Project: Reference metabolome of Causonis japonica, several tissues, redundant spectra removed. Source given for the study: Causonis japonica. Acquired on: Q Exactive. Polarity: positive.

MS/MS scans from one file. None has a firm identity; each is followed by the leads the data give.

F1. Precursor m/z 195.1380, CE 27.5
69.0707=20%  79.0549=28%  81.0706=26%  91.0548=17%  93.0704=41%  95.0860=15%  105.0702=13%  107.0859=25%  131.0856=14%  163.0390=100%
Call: The ion is C12H19O2+. Estimated probability 1.00.

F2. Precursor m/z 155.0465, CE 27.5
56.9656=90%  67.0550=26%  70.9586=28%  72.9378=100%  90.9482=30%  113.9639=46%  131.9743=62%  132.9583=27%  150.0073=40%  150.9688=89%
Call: Fragments with one fitting formula: 67.0550 C5H7+.

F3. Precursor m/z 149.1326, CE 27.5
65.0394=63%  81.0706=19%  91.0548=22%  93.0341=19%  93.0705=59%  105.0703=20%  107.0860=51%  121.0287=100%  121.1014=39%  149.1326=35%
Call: The ion is C11H17+. Estimated probability 1.00.

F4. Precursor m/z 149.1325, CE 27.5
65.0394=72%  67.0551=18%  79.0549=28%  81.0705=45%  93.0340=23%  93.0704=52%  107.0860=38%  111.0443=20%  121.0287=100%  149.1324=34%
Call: The ion is C11H17+. Estimated probability 1.00.

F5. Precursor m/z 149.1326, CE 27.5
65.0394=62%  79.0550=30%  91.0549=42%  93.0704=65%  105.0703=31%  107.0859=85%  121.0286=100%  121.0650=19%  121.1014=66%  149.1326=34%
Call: The ion is C11H17+. Estimated probability 1.00.

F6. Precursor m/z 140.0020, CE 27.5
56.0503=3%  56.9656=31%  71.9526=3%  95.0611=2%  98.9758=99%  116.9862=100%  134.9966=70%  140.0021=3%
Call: Likely inorganic or metal-containing ion. Estimated probability 0.80.

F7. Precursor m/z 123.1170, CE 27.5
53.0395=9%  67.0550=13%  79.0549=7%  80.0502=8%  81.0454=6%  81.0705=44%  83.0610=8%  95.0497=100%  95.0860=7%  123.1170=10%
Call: Best ion formula, uncertain: C9H15+. The call may need more than this one scan.

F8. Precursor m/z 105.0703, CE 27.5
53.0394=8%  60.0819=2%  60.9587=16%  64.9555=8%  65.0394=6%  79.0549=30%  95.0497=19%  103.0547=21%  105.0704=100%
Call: The ion is C8H9+.
